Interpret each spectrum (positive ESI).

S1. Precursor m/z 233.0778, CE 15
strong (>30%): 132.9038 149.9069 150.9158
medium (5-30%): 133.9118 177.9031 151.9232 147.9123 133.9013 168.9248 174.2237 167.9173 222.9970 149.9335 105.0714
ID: Likely inorganic or metal-containing ion. tR 342 s.

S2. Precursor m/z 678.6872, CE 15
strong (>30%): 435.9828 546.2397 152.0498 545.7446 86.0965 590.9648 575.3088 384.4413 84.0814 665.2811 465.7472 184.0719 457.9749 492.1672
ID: No confident formula. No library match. The spectrum may be mixed. tR 355 s.

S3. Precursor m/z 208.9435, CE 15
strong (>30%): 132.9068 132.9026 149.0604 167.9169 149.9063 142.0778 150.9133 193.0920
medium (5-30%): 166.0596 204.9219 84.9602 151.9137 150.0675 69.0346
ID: Likely inorganic or metal-containing ion. A better scan would help confirm this. tR 357 s.

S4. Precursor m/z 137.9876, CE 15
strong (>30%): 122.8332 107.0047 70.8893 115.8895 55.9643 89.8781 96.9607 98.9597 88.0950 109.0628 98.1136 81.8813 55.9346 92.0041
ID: Likely inorganic or metal-containing ion. A better scan would help confirm this. tR 361 s.

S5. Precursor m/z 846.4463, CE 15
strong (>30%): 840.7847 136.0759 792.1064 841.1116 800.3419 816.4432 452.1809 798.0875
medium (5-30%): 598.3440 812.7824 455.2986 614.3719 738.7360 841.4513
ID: Losses from the precursor: CH2O to 816.4432. No confident formula. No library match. The spectrum may be mixed. tR 365 s.

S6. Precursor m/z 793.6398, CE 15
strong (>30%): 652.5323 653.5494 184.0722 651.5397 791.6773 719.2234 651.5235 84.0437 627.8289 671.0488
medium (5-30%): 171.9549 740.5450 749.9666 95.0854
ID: No confident formula. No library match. The spectrum may be mixed. tR 370 s.

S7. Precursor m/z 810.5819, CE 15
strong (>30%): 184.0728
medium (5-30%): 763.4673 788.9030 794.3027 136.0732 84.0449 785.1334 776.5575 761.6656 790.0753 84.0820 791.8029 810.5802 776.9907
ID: No confident formula. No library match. The spectrum may be mixed. tR 375 s.

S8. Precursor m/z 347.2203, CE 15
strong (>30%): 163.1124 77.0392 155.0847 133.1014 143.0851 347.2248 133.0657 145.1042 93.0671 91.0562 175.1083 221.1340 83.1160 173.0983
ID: The ion is C21H31O4+. Much of the strong signal is not assigned to this ion. tR 388 s.

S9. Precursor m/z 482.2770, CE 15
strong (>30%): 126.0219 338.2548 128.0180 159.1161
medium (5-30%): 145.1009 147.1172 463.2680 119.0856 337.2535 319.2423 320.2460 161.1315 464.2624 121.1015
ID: No confident formula. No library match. tR 395 s.

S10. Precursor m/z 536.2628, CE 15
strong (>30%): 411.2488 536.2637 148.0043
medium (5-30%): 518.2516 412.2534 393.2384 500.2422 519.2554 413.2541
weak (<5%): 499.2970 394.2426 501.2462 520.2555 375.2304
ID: The ion is C26H43NNaO7S+. Another ion of the same compound would help confirm this. tR 408 s.

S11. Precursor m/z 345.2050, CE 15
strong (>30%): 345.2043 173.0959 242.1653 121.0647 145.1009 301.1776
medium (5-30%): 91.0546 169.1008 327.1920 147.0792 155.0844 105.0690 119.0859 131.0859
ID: No confident formula. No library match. tR 415 s.

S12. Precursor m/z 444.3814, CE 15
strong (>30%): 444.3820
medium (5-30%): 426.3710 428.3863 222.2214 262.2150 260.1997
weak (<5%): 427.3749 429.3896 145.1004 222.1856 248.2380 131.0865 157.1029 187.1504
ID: Tentative composition C29H50NO2+. This spectrum alone may not be enough to confirm it. tR 416 s.

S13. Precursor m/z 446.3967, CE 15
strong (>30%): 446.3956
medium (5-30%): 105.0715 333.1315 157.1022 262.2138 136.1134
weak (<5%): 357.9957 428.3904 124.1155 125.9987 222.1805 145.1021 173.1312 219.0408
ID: Losses from the precursor: H2O to 428.3904. No confident formula. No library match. tR 418 s.

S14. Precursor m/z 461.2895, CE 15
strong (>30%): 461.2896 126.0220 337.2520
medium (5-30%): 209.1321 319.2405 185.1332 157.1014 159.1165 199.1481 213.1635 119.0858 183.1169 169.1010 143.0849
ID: Likely formula C27H40O6 ([M+H]+, ion C27H41O6+). A better scan would help confirm this. tR 424 s.
Peak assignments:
119.0858: C9H11+
143.0849: C11H11+
157.1014: C12H13+
159.1165: C12H15+
169.1010: C13H13+
183.1169: C14H15+
185.1332: C14H17+
199.1481: C15H19+
209.1321: C16H17+
213.1635: C16H21+
337.2520: C24H33O+
461.2896: C27H41O6+ precursor

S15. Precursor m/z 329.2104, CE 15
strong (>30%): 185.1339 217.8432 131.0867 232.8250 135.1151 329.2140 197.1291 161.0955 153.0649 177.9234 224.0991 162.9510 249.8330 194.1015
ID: Tentative composition C21H29O3+. Much of the strong signal is not assigned to this ion. tR 425 s.

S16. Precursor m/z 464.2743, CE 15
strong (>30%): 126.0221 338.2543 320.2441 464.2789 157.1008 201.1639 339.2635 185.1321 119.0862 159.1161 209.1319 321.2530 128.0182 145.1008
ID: No confident formula. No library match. tR 441 s.

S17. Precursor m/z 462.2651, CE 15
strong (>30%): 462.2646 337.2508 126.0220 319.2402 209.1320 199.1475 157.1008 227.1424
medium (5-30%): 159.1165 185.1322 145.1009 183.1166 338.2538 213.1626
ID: No confident formula. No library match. tR 444 s.

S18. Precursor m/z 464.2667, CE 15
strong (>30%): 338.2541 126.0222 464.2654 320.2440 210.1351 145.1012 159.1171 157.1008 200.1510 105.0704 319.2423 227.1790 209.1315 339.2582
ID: No confident formula. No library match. tR 451 s.

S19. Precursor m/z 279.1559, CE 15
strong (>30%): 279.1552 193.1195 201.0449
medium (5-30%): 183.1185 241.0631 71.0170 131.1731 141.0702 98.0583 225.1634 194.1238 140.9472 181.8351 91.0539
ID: No confident formula. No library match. tR 458 s.

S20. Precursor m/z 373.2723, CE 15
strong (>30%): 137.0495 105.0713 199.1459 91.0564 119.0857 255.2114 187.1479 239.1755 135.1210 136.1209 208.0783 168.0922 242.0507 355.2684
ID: Tentative composition C24H37O3+. Much of the strong signal is not assigned to this ion. tR 460 s.

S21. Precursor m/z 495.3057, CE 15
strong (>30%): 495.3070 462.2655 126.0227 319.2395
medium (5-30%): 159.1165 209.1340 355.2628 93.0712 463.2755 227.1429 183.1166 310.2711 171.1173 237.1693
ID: Tentative composition C29H44NaO5+. Another ion of the same compound would help confirm this. tR 462 s.

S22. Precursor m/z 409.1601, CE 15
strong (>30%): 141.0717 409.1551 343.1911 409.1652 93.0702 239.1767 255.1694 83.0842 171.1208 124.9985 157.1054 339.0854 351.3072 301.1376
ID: No confident formula. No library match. tR 467 s.

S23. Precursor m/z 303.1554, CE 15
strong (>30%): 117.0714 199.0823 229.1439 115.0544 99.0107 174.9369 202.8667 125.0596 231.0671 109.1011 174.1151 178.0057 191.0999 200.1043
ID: Tentative composition C16H24NaO4+. Much of the strong signal is not assigned to this ion. tR 468 s.

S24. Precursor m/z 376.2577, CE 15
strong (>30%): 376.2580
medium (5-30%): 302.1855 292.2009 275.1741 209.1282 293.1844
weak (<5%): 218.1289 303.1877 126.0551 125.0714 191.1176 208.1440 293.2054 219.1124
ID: No confident formula. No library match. tR 474 s.

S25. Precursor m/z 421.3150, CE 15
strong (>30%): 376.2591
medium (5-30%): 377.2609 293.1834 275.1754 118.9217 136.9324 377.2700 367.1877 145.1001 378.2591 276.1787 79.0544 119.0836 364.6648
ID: Losses from the precursor: C2H7N to 376.2591. Formula candidates: C23H41N4O3+ (34% of fragment height). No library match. tR 477 s.

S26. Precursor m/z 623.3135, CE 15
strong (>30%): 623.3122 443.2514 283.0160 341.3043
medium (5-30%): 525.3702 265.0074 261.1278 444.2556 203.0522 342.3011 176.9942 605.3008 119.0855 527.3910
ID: No confident formula. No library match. tR 480 s.

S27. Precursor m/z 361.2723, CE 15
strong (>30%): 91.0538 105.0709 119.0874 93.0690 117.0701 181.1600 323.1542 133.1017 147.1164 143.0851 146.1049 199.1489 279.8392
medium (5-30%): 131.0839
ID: The ion is C23H37O3+. Much of the strong signal is not assigned to this ion. tR 484 s.

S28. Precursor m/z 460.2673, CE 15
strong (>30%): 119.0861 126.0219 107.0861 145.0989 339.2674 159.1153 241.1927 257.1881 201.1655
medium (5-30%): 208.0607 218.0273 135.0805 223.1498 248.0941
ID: Tentative composition C26H38NO6+. tR 489 s.

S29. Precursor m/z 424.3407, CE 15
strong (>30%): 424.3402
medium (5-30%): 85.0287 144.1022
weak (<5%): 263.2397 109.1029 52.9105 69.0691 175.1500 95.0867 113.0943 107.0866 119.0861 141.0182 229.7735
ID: Formula candidates: C25H46NO4+ (31% of fragment height). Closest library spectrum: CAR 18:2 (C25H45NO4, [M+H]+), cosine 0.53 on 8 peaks; too weak to name it. tR 491 s.

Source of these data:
Instrument: Waters SYNAPT G2-S
